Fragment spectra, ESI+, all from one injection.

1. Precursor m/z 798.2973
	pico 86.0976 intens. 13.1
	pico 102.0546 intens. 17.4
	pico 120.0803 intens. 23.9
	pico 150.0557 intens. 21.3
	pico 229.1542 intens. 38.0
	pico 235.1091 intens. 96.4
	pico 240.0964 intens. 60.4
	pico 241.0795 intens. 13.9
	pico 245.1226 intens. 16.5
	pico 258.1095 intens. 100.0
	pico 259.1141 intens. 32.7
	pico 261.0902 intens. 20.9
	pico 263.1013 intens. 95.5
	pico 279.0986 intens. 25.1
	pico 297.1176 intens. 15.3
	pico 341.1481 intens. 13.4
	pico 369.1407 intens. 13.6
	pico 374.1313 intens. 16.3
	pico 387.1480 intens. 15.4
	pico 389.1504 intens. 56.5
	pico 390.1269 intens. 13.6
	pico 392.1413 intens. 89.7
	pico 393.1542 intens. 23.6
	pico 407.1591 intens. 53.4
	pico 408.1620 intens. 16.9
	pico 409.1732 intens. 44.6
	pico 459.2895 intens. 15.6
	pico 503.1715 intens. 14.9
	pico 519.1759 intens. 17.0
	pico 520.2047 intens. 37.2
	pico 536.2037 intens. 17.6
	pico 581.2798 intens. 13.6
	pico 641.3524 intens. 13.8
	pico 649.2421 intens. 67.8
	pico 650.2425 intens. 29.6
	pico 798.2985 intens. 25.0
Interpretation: By mass alone: 120.0803 C8H10N+, 102.0546 C4H8NO2+. It comes off at 3.5 min.

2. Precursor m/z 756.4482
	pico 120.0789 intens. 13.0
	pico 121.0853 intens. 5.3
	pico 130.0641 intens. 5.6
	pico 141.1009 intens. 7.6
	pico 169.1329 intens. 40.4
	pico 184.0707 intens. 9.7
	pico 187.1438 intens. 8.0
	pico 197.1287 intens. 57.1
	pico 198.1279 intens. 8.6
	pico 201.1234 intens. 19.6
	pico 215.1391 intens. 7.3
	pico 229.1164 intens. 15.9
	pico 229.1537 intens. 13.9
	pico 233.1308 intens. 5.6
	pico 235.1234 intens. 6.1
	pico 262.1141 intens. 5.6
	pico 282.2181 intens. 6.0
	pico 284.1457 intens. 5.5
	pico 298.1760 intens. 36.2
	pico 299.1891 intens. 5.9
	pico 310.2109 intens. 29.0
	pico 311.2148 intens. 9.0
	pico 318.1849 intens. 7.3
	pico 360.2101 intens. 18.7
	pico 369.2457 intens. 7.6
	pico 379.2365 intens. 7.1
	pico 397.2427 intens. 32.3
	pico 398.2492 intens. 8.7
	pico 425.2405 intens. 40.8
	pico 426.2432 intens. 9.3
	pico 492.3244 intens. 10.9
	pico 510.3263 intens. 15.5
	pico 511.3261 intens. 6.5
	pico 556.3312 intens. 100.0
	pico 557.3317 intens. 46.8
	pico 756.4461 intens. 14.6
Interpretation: By mass alone: 169.1329 C9H17N2O+, 121.0853 C5H13O3+. It comes off at 4.4 min.

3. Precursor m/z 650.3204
	pico 102.0614 intens. 9.7
	pico 120.0778 intens. 10.6
	pico 134.0934 intens. 8.1
	pico 171.1183 intens. 8.9
	pico 183.1569 intens. 8.7
	pico 185.1634 intens. 11.0
	pico 187.1038 intens. 9.3
	pico 215.1225 intens. 32.3
	pico 243.1160 intens. 38.3
	pico 261.1481 intens. 7.7 (C16H21O3+)
	pico 279.1705 intens. 22.5 (C15H23N2O3+)
	pico 314.2029 intens. 7.7 (C10H28N5O6+)
	pico 335.1445 intens. 7.3
	pico 372.1562 intens. 100.0
	pico 373.1577 intens. 28.9
	pico 374.1487 intens. 7.6 (C14H24N5O5S+)
	pico 389.2199 intens. 8.2
	pico 400.2314 intens. 8.0 (C20H34NO7+)
	pico 404.7763 intens. 7.8
	pico 426.1868 intens. 7.6
	pico 434.2329 intens. 7.6
	pico 448.7237 intens. 8.4
	pico 485.2373 intens. 51.4
	pico 510.7661 intens. 8.0
	pico 513.2809 intens. 9.2
	pico 516.7812 intens. 9.5
	pico 573.0778 intens. 8.4
	pico 582.0650 intens. 11.2
	pico 586.3175 intens. 7.6
	pico 608.4003 intens. 9.5
	pico 620.3441 intens. 7.6
	pico 629.5908 intens. 8.7
	pico 639.3464 intens. 8.0
	pico 644.3805 intens. 7.6
	pico 648.2888 intens. 17.2
	pico 650.3168 intens. 17.5 (precursor)
Interpretation: Tentative composition C31H48N5O8S+. It comes off at 5.0 min.

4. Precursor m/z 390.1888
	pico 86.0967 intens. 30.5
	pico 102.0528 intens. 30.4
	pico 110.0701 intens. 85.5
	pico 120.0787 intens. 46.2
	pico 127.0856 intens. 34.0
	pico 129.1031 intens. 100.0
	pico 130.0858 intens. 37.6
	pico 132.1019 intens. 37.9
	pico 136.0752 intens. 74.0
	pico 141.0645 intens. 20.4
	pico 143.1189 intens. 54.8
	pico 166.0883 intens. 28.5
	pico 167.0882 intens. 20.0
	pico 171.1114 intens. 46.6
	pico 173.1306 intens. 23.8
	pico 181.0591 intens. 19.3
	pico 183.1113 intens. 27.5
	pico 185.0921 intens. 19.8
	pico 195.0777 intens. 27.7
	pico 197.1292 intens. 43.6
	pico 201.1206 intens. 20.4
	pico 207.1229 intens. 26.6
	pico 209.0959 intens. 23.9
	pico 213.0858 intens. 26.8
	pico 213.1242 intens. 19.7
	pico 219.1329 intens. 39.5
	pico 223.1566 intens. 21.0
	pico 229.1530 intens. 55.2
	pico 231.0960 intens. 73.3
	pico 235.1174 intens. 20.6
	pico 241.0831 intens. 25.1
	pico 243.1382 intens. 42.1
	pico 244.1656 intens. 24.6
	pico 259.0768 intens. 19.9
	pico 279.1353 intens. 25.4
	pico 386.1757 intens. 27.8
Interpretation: By mass alone: 136.0752 C8H10NO+, 132.1019 C6H14NO2+, 130.0858 C6H12NO2+, 86.0967 C5H12N+. It comes off at 2.8 min.

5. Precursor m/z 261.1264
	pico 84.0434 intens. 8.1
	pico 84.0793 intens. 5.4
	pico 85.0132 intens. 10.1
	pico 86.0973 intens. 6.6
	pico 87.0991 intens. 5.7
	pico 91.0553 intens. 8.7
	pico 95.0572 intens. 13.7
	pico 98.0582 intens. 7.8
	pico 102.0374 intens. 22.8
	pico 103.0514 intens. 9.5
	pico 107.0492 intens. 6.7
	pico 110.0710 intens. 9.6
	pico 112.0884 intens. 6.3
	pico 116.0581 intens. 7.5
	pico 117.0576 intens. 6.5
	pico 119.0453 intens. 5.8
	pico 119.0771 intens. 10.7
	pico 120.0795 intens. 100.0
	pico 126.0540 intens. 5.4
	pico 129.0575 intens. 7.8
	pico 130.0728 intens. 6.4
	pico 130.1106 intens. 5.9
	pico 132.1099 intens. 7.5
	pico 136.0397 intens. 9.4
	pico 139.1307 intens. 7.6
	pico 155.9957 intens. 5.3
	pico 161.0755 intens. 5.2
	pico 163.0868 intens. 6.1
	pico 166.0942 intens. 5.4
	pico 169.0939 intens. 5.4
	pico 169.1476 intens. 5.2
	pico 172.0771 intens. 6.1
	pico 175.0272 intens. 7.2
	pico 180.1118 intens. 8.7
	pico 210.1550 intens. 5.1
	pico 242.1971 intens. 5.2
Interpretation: By mass alone: 107.0492 C7H7O+. It comes off at 3.2 min.

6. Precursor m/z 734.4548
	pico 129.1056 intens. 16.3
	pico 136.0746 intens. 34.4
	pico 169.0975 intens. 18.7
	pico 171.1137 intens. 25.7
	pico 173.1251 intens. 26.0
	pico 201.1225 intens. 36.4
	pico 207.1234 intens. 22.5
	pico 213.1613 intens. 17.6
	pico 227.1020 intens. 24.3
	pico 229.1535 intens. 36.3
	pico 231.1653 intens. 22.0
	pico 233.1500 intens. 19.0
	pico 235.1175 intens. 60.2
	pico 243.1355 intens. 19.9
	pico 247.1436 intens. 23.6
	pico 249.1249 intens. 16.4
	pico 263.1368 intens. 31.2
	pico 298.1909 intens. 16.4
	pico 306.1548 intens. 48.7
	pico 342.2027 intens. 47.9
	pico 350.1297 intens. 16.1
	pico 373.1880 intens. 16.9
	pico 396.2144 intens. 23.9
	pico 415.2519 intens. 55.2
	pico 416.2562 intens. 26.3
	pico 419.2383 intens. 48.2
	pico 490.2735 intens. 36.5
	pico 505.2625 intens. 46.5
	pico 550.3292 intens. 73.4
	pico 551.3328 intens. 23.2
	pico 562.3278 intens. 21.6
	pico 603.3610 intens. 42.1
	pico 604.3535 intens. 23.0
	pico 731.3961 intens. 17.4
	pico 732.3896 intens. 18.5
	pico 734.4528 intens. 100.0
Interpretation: Ranked ion formulas (unconfirmed): C37H65N3NaO10+ 0.61. The first would be C37H65N3O10 as [M+Na]+. Under C37H65N3NaO10+: peaks explained: 604.3535 C30H51N3NaO8+, 603.3610 C31H52N2NaO8+, 562.3278 C24H49N3NaO10+, 550.3292 C23H49N3NaO10+, 415.2519 C18H39O10+, 306.1548 C13H24NO7+, 298.1909 C18H24N3O+, 263.1368 C12H20N2NaO3+, 249.1249 C16H18NaO+, 247.1436 C14H19N2O2+, 243.1355 C14H20NaO2+, 235.1175 C10H19O6+, 229.1535 C11H21N2O3+, 227.1020 C10H15N2O4+, 201.1225 C9H17N2O3+, 136.0746 C8H10NO+. It comes off at 3.8 min.

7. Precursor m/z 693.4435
	pico 86.1015 intens. 8.0
	pico 123.0824 intens. 6.6
	pico 129.1051 intens. 13.1
	pico 184.0726 intens. 100.0 (C5H15NO4P+)
	pico 185.0786 intens. 17.8
	pico 200.1431 intens. 9.9 (C14H18N+)
	pico 203.0941 intens. 7.5
	pico 216.1291 intens. 13.4
	pico 219.1352 intens. 6.2
	pico 233.1737 intens. 7.0 (C12H25O4+)
	pico 268.2324 intens. 6.8
	pico 321.1698 intens. 7.1 (C18H25O5+)
	pico 327.1361 intens. 7.1 (C23H19O2+)
	pico 331.2165 intens. 7.4
	pico 343.3105 intens. 6.1
	pico 347.2305 intens. 8.1
	pico 382.2622 intens. 15.2 (C22H39O3P+•)
	pico 383.2715 intens. 6.6
	pico 410.4025 intens. 6.5
	pico 420.0551 intens. 6.8
	pico 467.3643 intens. 15.9 (C28H52O3P+)
	pico 490.3333 intens. 7.5
	pico 496.3511 intens. 7.3
	pico 517.3221 intens. 9.4 (C22H50N2O9P+)
	pico 549.4911 intens. 23.3
	pico 551.4967 intens. 12.4
	pico 552.5176 intens. 6.2
	pico 563.2846 intens. 7.6
	pico 573.4016 intens. 6.6 (C30H58N2O6P+)
	pico 642.4409 intens. 6.9
	pico 675.9344 intens. 7.0
	pico 686.4207 intens. 7.7
	pico 690.4179 intens. 6.6
	pico 691.3348 intens. 6.2
	pico 691.4101 intens. 6.3
	pico 691.5454 intens. 8.2
Interpretation: Tentatively the lipid PC 26:3;O2 (C34H62NO10P, [M+NH4]+). It comes off at 8.2 min.

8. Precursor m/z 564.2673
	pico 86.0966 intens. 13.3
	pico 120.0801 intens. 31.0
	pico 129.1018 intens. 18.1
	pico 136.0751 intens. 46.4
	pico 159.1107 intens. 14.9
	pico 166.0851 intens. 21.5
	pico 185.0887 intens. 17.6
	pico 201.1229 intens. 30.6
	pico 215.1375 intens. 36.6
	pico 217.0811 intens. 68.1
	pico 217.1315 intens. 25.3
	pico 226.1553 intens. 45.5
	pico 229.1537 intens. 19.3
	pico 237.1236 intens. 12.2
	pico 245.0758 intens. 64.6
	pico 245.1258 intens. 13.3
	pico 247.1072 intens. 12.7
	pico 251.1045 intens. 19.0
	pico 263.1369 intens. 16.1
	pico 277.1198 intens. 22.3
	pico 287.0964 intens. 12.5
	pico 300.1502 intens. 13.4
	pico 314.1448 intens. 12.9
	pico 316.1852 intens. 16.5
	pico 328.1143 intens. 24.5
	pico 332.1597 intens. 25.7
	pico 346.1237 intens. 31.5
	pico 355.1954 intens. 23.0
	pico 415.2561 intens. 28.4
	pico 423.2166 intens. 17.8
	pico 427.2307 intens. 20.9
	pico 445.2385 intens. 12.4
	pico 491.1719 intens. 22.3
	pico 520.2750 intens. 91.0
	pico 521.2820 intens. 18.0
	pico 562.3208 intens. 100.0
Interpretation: By mass alone: 136.0751 C8H10NO+, 129.1018 C6H13N2O+, 120.0801 C8H10N+, 86.0966 C5H12N+. It comes off at 3.7 min.

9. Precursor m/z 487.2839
	pico 86.0987 intens. 27.7
	pico 101.0710 intens. 25.4 (C4H9N2O+)
	pico 102.0544 intens. 18.4 (C4H8NO2+)
	pico 120.0807 intens. 33.5 (C8H10N+)
	pico 129.1019 intens. 48.5 (C6H13N2O+)
	pico 132.0755 intens. 16.4
	pico 132.0998 intens. 18.6
	pico 133.0629 intens. 17.5 (C7H7N3+•)
	pico 136.0781 intens. 14.2
	pico 143.1199 intens. 19.8
	pico 156.1002 intens. 23.5
	pico 166.0869 intens. 24.9
	pico 169.0973 intens. 14.8 (C8H13N2O2+)
	pico 169.1331 intens. 23.3 (C9H17N2O+)
	pico 171.1140 intens. 17.6
	pico 181.0618 intens. 16.3
	pico 181.0975 intens. 14.1 (C9H13N2O2+)
	pico 183.1490 intens. 21.3 (C10H19N2O+)
	pico 188.0708 intens. 13.9 (C11H10NO2+)
	pico 196.1417 intens. 14.2 (C8H16N6+•)
	pico 197.1266 intens. 35.8 (C8H15N5O+•)
	pico 199.0722 intens. 30.1 (C9H7N6+)
	pico 200.1421 intens. 14.6 (C14H18N+)
	pico 201.1228 intens. 100.0 (C9H17N2O3+)
	pico 209.0505 intens. 18.4 (C4H9N4O6+)
	pico 215.1364 intens. 14.0
	pico 216.1000 intens. 19.3 (C11H12N4O+•)
	pico 217.0824 intens. 80.6 (C9H9N6O+)
	pico 226.0833 intens. 23.9 (C11H14O5+•)
	pico 227.0664 intens. 14.6
	pico 229.1548 intens. 15.3 (C11H21N2O3+)
	pico 235.1053 intens. 14.8
	pico 242.1469 intens. 44.3 (C9H18N6O2+•)
	pico 243.1317 intens. 45.2 (C9H17N5O3+•)
	pico 244.0909 intens. 34.1 (C7H12N6O4+•)
	pico 245.0737 intens. 69.5
Interpretation: Tentative composition C21H39N6O7+. It comes off at 3.5 min.

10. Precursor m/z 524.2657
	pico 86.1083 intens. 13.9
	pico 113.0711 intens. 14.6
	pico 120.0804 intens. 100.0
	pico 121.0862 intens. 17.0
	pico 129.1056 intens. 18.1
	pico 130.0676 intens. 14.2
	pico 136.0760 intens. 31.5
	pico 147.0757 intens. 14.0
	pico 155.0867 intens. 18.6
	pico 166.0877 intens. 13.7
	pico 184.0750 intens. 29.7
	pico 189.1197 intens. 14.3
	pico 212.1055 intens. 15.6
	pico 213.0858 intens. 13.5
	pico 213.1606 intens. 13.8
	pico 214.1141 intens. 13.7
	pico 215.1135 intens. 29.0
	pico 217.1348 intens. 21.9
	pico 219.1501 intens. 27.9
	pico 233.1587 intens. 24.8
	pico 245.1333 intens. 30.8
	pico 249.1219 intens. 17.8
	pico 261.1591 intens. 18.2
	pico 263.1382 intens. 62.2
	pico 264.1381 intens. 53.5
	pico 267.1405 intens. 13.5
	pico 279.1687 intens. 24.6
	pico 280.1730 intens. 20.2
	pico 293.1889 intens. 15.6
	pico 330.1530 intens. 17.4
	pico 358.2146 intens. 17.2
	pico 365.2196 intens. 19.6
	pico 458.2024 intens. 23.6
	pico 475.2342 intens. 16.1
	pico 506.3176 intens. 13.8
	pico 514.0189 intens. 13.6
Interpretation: Tentative composition C30H38NO7+. A better scan would help confirm this. It comes off at 4.5 min.

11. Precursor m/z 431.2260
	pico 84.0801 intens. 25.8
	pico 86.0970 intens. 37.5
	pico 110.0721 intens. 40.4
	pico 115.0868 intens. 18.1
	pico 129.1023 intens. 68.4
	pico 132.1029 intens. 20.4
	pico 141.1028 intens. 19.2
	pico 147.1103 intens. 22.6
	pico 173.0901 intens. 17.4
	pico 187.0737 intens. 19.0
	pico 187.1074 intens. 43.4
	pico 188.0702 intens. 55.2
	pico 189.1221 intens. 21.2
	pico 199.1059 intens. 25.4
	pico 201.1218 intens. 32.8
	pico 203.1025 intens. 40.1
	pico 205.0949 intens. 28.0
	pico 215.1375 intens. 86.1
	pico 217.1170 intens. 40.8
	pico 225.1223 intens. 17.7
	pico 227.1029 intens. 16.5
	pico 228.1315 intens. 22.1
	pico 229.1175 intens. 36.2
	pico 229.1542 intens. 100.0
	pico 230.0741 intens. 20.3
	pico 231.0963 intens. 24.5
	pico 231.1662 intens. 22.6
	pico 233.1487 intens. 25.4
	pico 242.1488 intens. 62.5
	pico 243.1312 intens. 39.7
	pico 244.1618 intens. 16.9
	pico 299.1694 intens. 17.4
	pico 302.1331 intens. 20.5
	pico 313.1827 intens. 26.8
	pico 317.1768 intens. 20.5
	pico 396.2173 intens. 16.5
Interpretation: By mass alone: 129.1023 C6H13N2O+, 115.0868 C5H11N2O+, 84.0801 C5H10N+. It comes off at 0.7 min.

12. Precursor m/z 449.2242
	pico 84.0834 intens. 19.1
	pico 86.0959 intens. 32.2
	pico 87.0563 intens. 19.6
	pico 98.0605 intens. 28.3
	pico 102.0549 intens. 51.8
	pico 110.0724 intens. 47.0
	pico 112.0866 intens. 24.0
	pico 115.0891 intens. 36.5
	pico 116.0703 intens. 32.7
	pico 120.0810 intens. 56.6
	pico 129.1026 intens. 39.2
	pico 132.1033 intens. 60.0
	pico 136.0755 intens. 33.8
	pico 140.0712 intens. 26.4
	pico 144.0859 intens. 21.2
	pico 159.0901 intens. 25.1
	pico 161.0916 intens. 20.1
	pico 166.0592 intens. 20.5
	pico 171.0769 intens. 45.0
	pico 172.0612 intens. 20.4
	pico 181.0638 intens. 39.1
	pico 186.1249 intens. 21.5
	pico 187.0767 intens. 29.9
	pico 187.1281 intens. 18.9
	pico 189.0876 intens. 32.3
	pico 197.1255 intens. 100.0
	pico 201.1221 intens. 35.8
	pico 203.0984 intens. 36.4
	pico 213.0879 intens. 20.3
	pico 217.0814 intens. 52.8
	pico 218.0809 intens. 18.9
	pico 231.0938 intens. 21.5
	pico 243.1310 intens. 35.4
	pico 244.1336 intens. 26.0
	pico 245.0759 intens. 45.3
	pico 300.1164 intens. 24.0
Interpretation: By mass alone: 172.0612 C8H6N5+, 161.0916 C6H13N2O3+, 136.0755 C8H10NO+, 120.0810 C8H10N+, 116.0703 C5H10NO2+, 112.0866 C5H10N3+, 102.0549 C4H8NO2+, 86.0959 C5H12N+. It comes off at 2.9 min.

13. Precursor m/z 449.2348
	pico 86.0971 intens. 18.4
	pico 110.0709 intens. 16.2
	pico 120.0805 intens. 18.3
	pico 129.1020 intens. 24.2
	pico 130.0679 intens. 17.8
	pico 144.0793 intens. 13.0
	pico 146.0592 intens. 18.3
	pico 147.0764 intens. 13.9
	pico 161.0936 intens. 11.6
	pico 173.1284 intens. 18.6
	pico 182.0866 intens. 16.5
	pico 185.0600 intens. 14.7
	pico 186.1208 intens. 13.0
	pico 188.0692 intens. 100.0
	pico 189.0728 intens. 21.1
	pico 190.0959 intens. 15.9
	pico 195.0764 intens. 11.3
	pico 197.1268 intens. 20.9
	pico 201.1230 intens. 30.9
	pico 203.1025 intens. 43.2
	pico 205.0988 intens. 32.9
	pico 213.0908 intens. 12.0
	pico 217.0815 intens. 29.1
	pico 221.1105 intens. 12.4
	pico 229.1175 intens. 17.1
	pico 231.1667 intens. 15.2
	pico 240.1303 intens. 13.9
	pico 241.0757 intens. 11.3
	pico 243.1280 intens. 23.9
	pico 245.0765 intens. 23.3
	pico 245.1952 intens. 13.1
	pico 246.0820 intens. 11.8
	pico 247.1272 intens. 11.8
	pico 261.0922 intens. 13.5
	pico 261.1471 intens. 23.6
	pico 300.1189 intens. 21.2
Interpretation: By mass alone: 173.1284 C8H17N2O2+, 147.0764 C5H11N2O3+, 129.1020 C6H13N2O+, 120.0805 C8H10N+, 110.0709 C5H8N3+. It comes off at 2.6 min.

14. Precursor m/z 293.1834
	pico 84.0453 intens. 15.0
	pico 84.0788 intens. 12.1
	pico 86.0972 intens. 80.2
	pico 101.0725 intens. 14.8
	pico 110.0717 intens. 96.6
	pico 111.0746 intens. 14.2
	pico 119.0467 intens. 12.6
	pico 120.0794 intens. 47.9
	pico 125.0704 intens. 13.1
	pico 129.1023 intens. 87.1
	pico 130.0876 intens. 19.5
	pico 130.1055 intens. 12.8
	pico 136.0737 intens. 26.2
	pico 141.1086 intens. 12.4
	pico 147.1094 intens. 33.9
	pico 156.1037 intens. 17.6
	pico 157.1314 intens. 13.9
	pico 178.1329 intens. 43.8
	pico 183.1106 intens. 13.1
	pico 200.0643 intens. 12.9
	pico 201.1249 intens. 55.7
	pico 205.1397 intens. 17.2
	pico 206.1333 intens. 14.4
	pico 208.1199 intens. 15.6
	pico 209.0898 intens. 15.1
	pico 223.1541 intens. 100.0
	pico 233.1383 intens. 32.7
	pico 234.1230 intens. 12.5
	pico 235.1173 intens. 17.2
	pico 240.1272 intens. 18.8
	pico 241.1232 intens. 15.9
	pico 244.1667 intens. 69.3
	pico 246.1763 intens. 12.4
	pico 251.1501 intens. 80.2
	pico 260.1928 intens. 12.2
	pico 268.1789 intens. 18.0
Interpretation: By mass alone: 129.1023 C6H13N2O+, 125.0704 C6H9N2O+. It comes off at 3.1 min.

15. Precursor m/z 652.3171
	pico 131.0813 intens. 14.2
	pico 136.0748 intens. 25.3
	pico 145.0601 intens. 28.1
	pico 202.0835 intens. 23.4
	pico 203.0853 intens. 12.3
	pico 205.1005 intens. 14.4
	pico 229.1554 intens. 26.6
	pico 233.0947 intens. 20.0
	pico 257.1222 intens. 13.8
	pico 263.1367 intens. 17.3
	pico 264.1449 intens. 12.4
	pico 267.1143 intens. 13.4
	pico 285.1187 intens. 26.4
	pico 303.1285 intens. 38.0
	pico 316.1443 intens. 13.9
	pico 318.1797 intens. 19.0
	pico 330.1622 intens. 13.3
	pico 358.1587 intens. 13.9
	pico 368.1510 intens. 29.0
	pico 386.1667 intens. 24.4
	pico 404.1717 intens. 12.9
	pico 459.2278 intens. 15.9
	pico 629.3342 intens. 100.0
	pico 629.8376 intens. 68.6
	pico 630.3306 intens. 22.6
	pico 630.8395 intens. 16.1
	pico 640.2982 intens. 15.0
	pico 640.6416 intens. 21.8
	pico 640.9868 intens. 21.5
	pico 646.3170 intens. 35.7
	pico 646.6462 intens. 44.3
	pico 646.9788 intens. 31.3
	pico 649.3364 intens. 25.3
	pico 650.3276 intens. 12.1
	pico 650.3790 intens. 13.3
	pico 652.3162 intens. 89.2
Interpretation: By mass alone: 145.0601 C5H9N2O3+, 131.0813 C5H11N2O2+. It comes off at 3.8 min.

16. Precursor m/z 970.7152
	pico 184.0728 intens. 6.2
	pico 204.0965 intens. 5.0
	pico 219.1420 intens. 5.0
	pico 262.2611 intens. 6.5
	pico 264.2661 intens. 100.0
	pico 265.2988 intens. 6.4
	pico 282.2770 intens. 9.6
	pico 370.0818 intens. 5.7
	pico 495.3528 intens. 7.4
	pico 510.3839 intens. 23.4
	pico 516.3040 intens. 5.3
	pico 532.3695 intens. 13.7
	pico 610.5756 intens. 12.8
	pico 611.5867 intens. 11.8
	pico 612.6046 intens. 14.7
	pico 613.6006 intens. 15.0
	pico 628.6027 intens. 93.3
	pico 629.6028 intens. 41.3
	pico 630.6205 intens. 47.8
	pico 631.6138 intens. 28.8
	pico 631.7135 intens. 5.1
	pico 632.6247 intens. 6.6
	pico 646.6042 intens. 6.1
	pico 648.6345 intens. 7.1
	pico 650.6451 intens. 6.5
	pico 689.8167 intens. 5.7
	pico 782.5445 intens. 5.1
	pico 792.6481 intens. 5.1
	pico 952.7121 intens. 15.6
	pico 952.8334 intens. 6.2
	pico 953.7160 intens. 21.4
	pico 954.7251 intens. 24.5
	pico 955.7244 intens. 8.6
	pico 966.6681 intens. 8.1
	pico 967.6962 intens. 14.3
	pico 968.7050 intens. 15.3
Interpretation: Tentative composition C54H100NO13+. It comes off at 7.6 min.

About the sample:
Source: Homo sapiens
Acquired on: maXis
Method: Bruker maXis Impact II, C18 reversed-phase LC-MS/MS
Material: sputum
Clinical group: cystic fibrosis
Extract: ethyl acetate and methanol
Data set: Longitudinal CF Sputum Samples
